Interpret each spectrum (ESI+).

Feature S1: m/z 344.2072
69.0341 (1401) <C4H5O+>, 72.0811 (4241) <C4H10N+>, 86.0966 (10000) <C5H12N+>, 89.0599 (2969) <C4H9O2+>, 107.0858 (586) <C8H11+>, 119.0857 (582) <C9H11+>, 123.0419 (1525), 129.0547 (1620) <C6H9O3+>, 132.1017 (2280) <C6H14NO2+>, 133.0856 (638) <C6H13O3+>, 135.0804 (4919) <C9H11O+>, 165.0758 (1675) <C6H13O5+>, 165.0905 (692) <C10H13O2+>, 185.1649 (9272), 213.1602 (3486), 230.1389 (1212) <C11H20NO4+>, 291.1591 (634) <C17H23O4+ loss of 2 H2O + NH3>, 327.1340 (569).
Result: Tentative composition C17H30NO6+. This scan alone may not settle the call. Retention time: 2.3 min.

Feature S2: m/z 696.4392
87.0442 (1753) <C4H7O2+>, 89.0598 (10000) <C4H9O2+ from *CCOCCO>, 131.0701 (597) <C6H11O3+>, 133.0860 (6069) <C6H13O3+ from *CCOCCOCCO>, 175.0968 (471) <C8H15O4+>, 177.1124 (1990) <C8H17O4+ from *CCOCCOCCOCCO>.
Result: Likely HO-PEG15-OH, OCCOCCOCCOCCOCCOCCOCCOCCOCCOCCOCCOCCOCCOCCOCCO (C30H62O16, [M+NH4]+). Likely class: Organooxygen compounds. Retention time: 2.3 min.
Ranked candidates for C30H62O16 [M+NH4]+: HO-PEG15-OH, OCCOCCOCCOCCOCCOCCOCCOCCOCCOCCOCCOCCOCCOCCOCCO 89%; none of these 11%

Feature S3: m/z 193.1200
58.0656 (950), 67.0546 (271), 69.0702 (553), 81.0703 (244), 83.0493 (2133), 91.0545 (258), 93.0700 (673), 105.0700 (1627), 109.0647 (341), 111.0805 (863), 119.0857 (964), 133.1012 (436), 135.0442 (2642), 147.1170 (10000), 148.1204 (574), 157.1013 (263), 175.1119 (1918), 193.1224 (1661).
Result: Tentative composition C10H18NaO2+. The call may need more than this one scan. Retention time: 2.3 min.

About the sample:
Source given for the study: environmental samples
Mass spectrometer: Q Exactive
Preparation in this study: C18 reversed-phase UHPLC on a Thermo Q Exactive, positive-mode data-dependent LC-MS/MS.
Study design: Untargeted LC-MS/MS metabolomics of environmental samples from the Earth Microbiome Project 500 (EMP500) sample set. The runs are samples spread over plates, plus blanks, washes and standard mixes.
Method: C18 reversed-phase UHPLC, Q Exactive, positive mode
Project: EMP 500 Metabolomics
Keywords: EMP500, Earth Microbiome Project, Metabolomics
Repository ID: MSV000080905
